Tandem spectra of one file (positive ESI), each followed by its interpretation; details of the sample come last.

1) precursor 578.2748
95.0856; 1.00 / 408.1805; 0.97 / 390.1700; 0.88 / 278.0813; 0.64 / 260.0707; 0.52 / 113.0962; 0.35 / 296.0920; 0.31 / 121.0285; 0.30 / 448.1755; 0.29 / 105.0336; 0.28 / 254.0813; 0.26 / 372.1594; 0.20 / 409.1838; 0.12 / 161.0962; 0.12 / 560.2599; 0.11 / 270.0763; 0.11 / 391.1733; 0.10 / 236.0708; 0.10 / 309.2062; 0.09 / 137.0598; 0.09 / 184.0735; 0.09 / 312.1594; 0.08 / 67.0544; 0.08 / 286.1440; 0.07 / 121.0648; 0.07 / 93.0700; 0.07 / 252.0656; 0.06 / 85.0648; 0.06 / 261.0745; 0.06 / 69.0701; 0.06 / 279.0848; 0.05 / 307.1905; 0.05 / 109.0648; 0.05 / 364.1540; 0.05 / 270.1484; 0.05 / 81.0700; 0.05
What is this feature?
Ranked ion formulas (unconfirmed): C33H40NO8+ (score 0.63, explains 91%). Assuming C33H40NO8+: fragments: 448.1755 C26H26NO6+, 408.1805 C24H26NO5+, 390.1700 C24H24NO4+, 372.1594 C24H22NO3+, 364.1540 C22H22NO4+, 312.1594 C19H22NO3+, 309.2062 C18H29O4+, 307.1905 C18H27O4+, 296.0920 C17H14NO4+, 286.1440 C17H20NO3+, 278.0813 C17H12NO3+, 270.1484 C17H20NO2+, 270.0763 C15H12NO4+, 260.0707 C17H10NO2+, 254.0813 C15H12NO3+, 252.0656 C15H10NO3+, 236.0708 C15H10NO2+, 161.0962 C11H13O+, 137.0598 C8H9O2+, 121.0648 C8H9O+, 121.0285 C7H5O2+, 113.0962 C7H13O+, 109.0648 C7H9O+, 105.0336 C7H5O+, 95.0856 C7H11+, 93.0700 C7H9+, 85.0648 C5H9O+, 81.0700 C6H9+, 69.0701 C5H9+, 67.0544 C5H7+. Elutes at 348 s.

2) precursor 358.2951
317.2089; 1.00 / 109.1013; 0.96 (C8H13+) / 173.1175; 0.96 (C9H17O3+) / 277.2164; 0.94 (C18H29O2+ (C2H11NO2 lost)) / 81.0700; 0.87 (C6H9+) / 67.0544; 0.72 (C5H7+) / 95.0856; 0.72 (C7H11+) / 93.0700; 0.57 (C7H9+) / 121.1012; 0.56 / 107.0856; 0.50 (C8H11+) / 69.0700; 0.47 (C5H9+) / 135.1169; 0.45 (C10H15+) / 83.0856; 0.45 (C6H11+) / 97.1013; 0.37 (C7H13+) / 86.0601; 0.37 / 139.1119; 0.33 (C9H15O+) / 119.0857; 0.31 (C9H11+) / 125.0961; 0.30 (C8H13O+) / 147.1168; 0.30 (C11H15+) / 201.1485; 0.29 (C11H21O3+) / 55.0546; 0.29 (C4H7+) / 155.1066; 0.28 (C9H15O2+) / 149.1326; 0.28 (C11H17+) / 133.1013; 0.27 / 79.0543; 0.27 (C6H7+) / 71.0856; 0.27 (C5H11+) / 193.1225; 0.25 (C12H17O2+) / 161.1326; 0.23 (C12H17+) / 105.0700; 0.21 (C8H9+) / 123.1168; 0.21 (C9H15+) / 259.2057; 0.20 (C18H27O+ (C2H13NO3 lost)) / 95.0493; 0.19 (C6H7O+) / 99.0805; 0.19 (C6H11O+) / 265.2528; 0.19 (C18H33O+ (C2H7NO3 lost)) / 97.0649; 0.18 (C6H9O+) / 57.0702; 0.18 (C4H9+)
What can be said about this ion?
Ion formula probably C20H40NO4+. (p = 0.72). Elutes at 425 s.

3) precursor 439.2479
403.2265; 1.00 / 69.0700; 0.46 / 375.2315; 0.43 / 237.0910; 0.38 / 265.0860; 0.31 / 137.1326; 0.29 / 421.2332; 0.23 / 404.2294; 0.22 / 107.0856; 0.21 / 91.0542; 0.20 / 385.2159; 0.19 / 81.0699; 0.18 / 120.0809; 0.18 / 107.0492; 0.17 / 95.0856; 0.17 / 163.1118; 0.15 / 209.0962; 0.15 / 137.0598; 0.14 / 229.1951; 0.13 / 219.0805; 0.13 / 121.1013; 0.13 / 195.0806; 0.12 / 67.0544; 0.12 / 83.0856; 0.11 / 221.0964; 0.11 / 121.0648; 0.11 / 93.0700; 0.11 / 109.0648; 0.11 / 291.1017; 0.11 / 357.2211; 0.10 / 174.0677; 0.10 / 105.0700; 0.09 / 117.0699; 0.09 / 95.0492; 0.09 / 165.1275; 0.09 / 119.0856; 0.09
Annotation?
Precursor loses 2 H2O to 403.2265, 3 H2O to 385.2159, CH2O2 + H2O to 375.2315. Ranked ion formulas (unconfirmed): C27H35O5+ (score 0.71, explains 86%). Assuming C27H35O5+: fragments: 403.2265 C27H31O3+, 385.2159 C27H29O2+, 375.2315 C26H31O2+, 357.2211 C26H29O+, 265.0860 C17H13O3+, 237.0910 C16H13O2+, 229.1951 C17H25+, 221.0964 C16H13O+, 219.0805 C16H11O+, 209.0962 C15H13O+, 195.0806 C14H11O+, 165.1275 C11H17O+, 163.1118 C11H15O+, 137.1326 C10H17+, 137.0598 C8H9O2+, 121.0648 C8H9O+, 119.0856 C9H11+, 117.0699 C9H9+, 109.0648 C7H9O+, 107.0856 C8H11+, 107.0492 C7H7O+, 105.0700 C8H9+, 95.0856 C7H11+, 95.0492 C6H7O+, 93.0700 C7H9+, 91.0542 C7H7+, 83.0856 C6H11+, 81.0699 C6H9+, 69.0700 C5H9+, 67.0544 C5H7+. Elutes at 375 s.

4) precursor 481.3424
144.0808; 1.00 (C10H10N+) / 81.0699; 0.94 (C6H9+) / 203.1180; 0.92 (C12H15N2O+) / 95.0856; 0.92 (C7H11+) / 279.2319; 0.80 (C18H31O2+) / 67.0544; 0.63 (C5H7+) / 109.1012; 0.36 (C8H13+) / 137.1326; 0.26 (C10H17+) / 123.1168; 0.24 (C9H15+) / 226.1591; 0.22 (C16H20N+) / 293.2113; 0.21 (C18H29O3+) / 422.3058; 0.21 (C28H40NO2+ (C2H5NO lost)) / 341.3048; 0.21 / 285.1964; 0.17 (C18H25N2O+) / 481.3430; 0.16 (precursor) / 173.1324; 0.15 (C13H17+) / 69.0700; 0.12 (C5H9+) / 151.1482; 0.11 (C11H19+) / 209.1536; 0.11 (C13H21O2+) / 137.0598; 0.10 (C8H9O2+) / 107.0856; 0.10 (C8H11+) / 83.0855; 0.10 (C6H11+) / 93.0700; 0.09 (C7H9+) / 121.1013; 0.09 / 71.0857; 0.09 (C5H11+) / 280.2351; 0.09 / 149.1325; 0.09 (C11H17+) / 165.1275; 0.09 (C11H17O+) / 135.1170; 0.09 (C10H15+) / 89.0597; 0.07 / 131.0856; 0.07 (C10H11+) / 261.2216; 0.07 (C18H29O+) / 204.1215; 0.07 / 109.0649; 0.07 (C7H9O+) / 57.0702; 0.07 (C4H9+) / 195.1378; 0.06 (C12H19O2+)
Which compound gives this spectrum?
Ion formula probably C30H45N2O3+. This ion alone may not settle the call. (p = 0.74). Elutes at 415 s.

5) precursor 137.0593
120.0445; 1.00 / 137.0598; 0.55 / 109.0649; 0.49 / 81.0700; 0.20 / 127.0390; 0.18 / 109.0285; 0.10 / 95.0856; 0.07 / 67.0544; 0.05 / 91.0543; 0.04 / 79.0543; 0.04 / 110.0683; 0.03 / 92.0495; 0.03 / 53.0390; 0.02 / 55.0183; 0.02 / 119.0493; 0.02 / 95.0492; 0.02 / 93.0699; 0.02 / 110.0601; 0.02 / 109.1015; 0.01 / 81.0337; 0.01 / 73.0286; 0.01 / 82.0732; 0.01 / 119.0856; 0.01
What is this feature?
The ion is C8H9O2+. Elutes at 394 s.

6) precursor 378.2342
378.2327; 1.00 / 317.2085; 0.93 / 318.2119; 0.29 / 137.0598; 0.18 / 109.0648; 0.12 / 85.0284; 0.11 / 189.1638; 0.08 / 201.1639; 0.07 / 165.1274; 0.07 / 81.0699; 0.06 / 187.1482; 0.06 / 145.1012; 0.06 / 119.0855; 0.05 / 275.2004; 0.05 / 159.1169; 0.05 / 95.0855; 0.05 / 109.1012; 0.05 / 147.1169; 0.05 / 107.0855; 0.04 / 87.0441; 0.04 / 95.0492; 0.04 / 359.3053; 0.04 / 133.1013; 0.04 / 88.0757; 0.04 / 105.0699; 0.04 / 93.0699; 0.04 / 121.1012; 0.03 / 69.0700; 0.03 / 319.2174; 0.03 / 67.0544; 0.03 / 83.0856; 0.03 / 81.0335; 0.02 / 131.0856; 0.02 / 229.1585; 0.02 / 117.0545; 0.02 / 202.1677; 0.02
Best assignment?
By mass alone: 165.1274 C11H17O+, 159.1169 C12H15+, 147.1169 C11H15+, 145.1012 C11H13+, 119.0855 C9H11+, 109.1012 C8H13+, 109.0648 C7H9O+, 95.0855 C7H11+, 85.0284 C4H5O2+, 81.0699 C6H9+. Elutes at 372 s.

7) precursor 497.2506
315.1930; 1.00 (C18H28NaO3+) / 333.2035; 0.52 (C18H30NaO4+) / 293.2113; 0.12 (C18H29O3+) / 316.1964; 0.09 / 137.0598; 0.07 (C8H9O2+) / 334.2079; 0.07 / 153.0523; 0.06 (C6H10NaO3+) / 184.0735; 0.04 / 165.1273; 0.04 / 81.0699; 0.03 / 327.2430; 0.03 / 95.0855; 0.03 / 109.0649; 0.03 / 263.1254; 0.03 / 168.0759; 0.03 / 268.2062; 0.03 / 461.2292; 0.02 / 89.0597; 0.02 / 220.0944; 0.02 / 200.0709; 0.02 / 69.0700; 0.02 / 121.0648; 0.02 / 193.0838; 0.02 / 479.2327; 0.02 / 93.0699; 0.02 / 275.2008; 0.02 / 307.2267; 0.02 / 139.0367; 0.02 / 195.0632; 0.02 / 70.0653; 0.02 / 83.0856; 0.02 / 294.2142; 0.02 / 107.0856; 0.02 / 453.2578; 0.02 / 478.3037; 0.02 / 67.0543; 0.02
Annotation?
Ion C27H38NaO7+, likely [M+Na]+ of C27H38O7; structure open. (p = 0.77). Elutes at 418 s.

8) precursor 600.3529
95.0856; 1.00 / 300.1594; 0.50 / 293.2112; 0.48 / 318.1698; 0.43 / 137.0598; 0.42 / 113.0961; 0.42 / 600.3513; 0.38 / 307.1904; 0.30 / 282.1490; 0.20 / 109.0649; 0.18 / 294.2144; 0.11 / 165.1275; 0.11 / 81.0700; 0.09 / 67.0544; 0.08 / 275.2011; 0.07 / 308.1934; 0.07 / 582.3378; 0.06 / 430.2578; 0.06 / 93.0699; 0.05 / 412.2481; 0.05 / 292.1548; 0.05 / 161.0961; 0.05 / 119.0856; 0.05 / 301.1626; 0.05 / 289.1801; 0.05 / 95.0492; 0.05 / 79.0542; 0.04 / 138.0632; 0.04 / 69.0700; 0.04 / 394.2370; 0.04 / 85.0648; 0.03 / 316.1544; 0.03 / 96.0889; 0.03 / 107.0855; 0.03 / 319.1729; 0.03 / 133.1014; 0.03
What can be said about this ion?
Ranked ion formulas (unconfirmed): C34H50NO8+ (score 0.80, explains 90%). Assuming C34H50NO8+: fragment formulas: 430.2578 C25H36NO5+, 412.2481 C25H34NO4+, 394.2370 C25H32NO3+, 318.1698 C18H24NO4+, 307.1904 C18H27O4+, 300.1594 C18H22NO3+, 293.2112 C18H29O3+, 292.1548 C16H22NO4+, 289.1801 C18H25O3+, 282.1490 C18H20NO2+, 275.2011 C18H27O2+, 165.1275 C11H17O+, 161.0961 C11H13O+, 137.0598 C8H9O2+, 119.0856 C9H11+, 113.0961 C7H13O+, 109.0649 C7H9O+, 95.0856 C7H11+, 95.0492 C6H7O+, 93.0699 C7H9+, 81.0700 C6H9+, 79.0542 C6H7+, 69.0700 C5H9+, 67.0544 C5H7+. Elutes at 390 s.

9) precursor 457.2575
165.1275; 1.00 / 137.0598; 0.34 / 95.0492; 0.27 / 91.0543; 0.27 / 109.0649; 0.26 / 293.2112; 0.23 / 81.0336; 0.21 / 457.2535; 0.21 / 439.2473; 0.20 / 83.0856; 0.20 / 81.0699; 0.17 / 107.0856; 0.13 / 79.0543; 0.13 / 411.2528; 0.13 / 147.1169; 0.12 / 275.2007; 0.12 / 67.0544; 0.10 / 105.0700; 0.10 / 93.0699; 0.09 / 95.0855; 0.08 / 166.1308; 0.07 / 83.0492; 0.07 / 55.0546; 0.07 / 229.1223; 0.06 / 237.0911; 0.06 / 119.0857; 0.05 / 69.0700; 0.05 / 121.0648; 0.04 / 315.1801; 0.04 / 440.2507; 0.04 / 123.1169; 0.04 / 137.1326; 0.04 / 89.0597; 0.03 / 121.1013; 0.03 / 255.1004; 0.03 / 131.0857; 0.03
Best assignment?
Precursor loses H2O to 439.2473, CH2O2 to 411.2528. Ranked ion formulas (unconfirmed): C27H37O6+ (score 0.67, explains 97%); C20H42O9P+ (score 0.20, explains 93%). Assuming C27H37O6+: fragment formulas: 439.2473 C27H35O5+, 411.2528 C26H35O4+, 293.2112 C18H29O3+, 275.2007 C18H27O2+, 237.0911 C16H13O2+, 229.1223 C15H17O2+, 165.1275 C11H17O+, 147.1169 C11H15+, 137.0598 C8H9O2+, 121.0648 C8H9O+, 119.0857 C9H11+, 109.0649 C7H9O+, 107.0856 C8H11+, 105.0700 C8H9+, 95.0855 C7H11+, 95.0492 C6H7O+, 93.0699 C7H9+, 91.0543 C7H7+, 83.0856 C6H11+, 83.0492 C5H7O+, 81.0699 C6H9+, 81.0336 C5H5O+, 79.0543 C6H7+, 69.0700 C5H9+, 67.0544 C5H7+, 55.0546 C4H7+. Elutes at 428 s.

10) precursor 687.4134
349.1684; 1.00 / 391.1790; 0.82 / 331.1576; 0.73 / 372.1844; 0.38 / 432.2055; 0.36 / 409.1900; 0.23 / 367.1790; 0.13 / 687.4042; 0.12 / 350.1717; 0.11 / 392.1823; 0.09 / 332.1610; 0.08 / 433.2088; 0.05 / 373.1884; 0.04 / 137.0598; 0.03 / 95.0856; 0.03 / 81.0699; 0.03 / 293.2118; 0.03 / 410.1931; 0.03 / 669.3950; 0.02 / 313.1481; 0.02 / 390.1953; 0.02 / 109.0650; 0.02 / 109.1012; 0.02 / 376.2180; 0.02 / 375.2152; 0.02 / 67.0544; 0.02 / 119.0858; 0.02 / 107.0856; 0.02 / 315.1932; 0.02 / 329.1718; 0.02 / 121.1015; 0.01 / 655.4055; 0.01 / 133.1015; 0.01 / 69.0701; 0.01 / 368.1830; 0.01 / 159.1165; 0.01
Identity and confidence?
Ranked ion formulas (unconfirmed): C38H60N2O7P+ (score 0.09, explains 94%). Elutes at 390 s.

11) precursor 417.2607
417.2628; 1.00 (precursor) / 375.2143; 0.20 (C20H32NaO5+ (C3H6 lost)) / 315.1937; 0.14 (C18H28NaO3+) / 385.1982; 0.10 / 376.2175; 0.08 / 399.2133; 0.06 / 316.1967; 0.04 / 125.0212; 0.04 (C4H6NaO3+) / 137.0598; 0.03 (C8H9O2+) / 335.1895; 0.03 / 81.0700; 0.03 (C6H9+) / 95.0856; 0.02 (C7H11+) / 315.2294; 0.02 (C19H32NaO2+) / 134.0965; 0.02 / 367.1882; 0.02 / 109.0649; 0.02 (C7H9O+) / 357.2029; 0.02 (C20H30NaO4+ (C3H8O lost)) / 109.1014; 0.02 (C8H13+) / 386.2014; 0.02 / 67.0544; 0.02 (C5H7+) / 119.0856; 0.02 (C9H11+) / 93.0699; 0.01 (C7H9+) / 400.2827; 0.01 / 358.2055; 0.01 / 69.0701; 0.01 (C5H9+) / 58.0655; 0.01 / 165.1277; 0.01 (C11H17O+) / 107.0857; 0.01 (C8H11+) / 155.0105; 0.01 / 297.1830; 0.01 (C18H26NaO2+) / 293.2116; 0.01 (C18H29O3+) / 133.1013; 0.01 / 143.0812; 0.01 / 317.1738; 0.01 / 283.2033; 0.01 (C18H28NaO+) / 79.0544; 0.01 (C6H7+)
Which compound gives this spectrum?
Ion formula probably C23H38NaO5+. (p = 0.63). Elutes at 392 s.
Chance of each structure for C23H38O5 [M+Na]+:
- 0.21 8-iso Prostaglandin E2 isopropyl ester, CCCCCC(O)C=CC1C(O)CC(=O)C1CC=CCCCC(=O)OC(C)C
- 0.79 something else

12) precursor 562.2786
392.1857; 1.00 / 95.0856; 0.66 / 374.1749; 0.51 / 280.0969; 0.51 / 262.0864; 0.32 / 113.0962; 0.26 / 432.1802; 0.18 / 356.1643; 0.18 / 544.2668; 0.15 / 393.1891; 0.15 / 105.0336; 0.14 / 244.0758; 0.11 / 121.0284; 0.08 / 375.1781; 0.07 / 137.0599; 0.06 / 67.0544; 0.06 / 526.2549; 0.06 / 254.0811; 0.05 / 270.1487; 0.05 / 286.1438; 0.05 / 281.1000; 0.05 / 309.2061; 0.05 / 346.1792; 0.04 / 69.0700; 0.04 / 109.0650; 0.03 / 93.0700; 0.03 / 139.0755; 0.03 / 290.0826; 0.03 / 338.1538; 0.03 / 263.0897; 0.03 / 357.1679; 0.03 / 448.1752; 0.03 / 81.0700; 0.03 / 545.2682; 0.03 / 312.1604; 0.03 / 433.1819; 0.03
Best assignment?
Precursor loses H2O to 544.2668. By mass alone: 137.0599 C8H9O2+, 113.0962 C7H13O+, 95.0856 C7H11+, 67.0544 C5H7+. Elutes at 385 s.

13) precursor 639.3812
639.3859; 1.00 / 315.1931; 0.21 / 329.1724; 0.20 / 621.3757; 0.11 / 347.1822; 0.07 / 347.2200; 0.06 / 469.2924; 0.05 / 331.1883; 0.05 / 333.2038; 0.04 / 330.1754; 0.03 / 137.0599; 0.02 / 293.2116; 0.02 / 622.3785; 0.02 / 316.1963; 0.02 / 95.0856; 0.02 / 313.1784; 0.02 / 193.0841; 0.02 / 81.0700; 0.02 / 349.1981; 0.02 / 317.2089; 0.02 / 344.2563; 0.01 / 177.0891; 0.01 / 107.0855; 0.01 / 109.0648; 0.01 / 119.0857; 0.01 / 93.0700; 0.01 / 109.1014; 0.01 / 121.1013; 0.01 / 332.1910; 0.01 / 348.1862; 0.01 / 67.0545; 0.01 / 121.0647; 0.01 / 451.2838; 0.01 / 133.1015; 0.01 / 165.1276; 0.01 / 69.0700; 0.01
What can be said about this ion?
By mass alone: 137.0599 C8H9O2+, 119.0857 C9H11+, 109.1014 C8H13+, 109.0648 C7H9O+, 107.0855 C8H11+, 95.0856 C7H11+, 93.0700 C7H9+, 81.0700 C6H9+. Elutes at 405 s.

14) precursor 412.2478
412.2480; 1.00 (precursor) / 394.2370; 0.18 (C25H32NO3+ (H2O lost)) / 312.2897; 0.17 / 269.1902; 0.14 (C19H25O+) / 376.2272; 0.13 (C25H30NO2+ (2 H2O lost)) / 255.2320; 0.10 / 186.0915; 0.09 (C12H12NO+) / 93.0699; 0.08 (C7H9+) / 81.0700; 0.06 (C6H9+) / 105.0700; 0.05 (C8H9+) / 107.0856; 0.05 (C8H11+) / 85.0648; 0.05 (C5H9O+) / 119.0856; 0.05 (C9H11+) / 160.0757; 0.05 (C10H10NO+) / 95.0856; 0.05 (C7H11+) / 214.1073; 0.05 (C10H16NO4+) / 137.0598; 0.04 (C8H9O2+) / 120.0445; 0.04 (C7H6NO+) / 79.0543; 0.04 (C6H7+) / 109.0649; 0.04 (C7H9O+) / 133.1013; 0.04 / 176.0707; 0.04 (C10H10NO2+) / 147.1169; 0.04 (C11H15+) / 67.0544; 0.04 (C5H7+) / 69.0701; 0.04 (C5H9+) / 270.1935; 0.04 / 102.0915; 0.04 (C5H12NO+) / 91.0542; 0.04 (C7H7+) / 198.0914; 0.04 (C13H12NO+) / 272.2585; 0.03 / 174.0910; 0.03 (C11H12NO+) / 121.0649; 0.03 (C8H9O+) / 62.0603; 0.03 (C2H8NO+) / 145.1012; 0.03 (C11H13+) / 158.0963; 0.03 (C11H12N+) / 182.1177; 0.03 (C10H16NO2+)
Identity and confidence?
Ion formula probably C25H34NO4+. This scan alone may not settle the call. (p = 0.62). Elutes at 402 s.

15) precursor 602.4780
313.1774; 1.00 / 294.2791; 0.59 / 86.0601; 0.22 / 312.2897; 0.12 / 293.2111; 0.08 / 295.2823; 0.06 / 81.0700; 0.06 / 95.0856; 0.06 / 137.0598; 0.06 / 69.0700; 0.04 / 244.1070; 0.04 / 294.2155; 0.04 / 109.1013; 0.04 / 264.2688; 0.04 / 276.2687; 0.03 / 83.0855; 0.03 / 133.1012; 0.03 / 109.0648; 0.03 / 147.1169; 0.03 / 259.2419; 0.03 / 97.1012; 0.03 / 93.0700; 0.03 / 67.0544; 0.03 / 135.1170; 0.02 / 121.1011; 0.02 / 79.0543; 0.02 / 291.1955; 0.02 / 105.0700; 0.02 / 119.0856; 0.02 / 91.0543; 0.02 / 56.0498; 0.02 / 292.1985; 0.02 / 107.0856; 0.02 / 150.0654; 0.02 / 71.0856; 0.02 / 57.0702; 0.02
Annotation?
By mass alone: 95.0856 C7H11+, 86.0601 C4H8NO+, 81.0700 C6H9+. Elutes at 371 s.

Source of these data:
Sample origin: Alternaria
Mass spectrometer: Q Exactive
Time: 3 weeks
Extract: ethyl acetate
Material: fungal culture extract
Method: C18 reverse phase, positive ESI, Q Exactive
Study: Chemical and Genetic Fungal Diversity
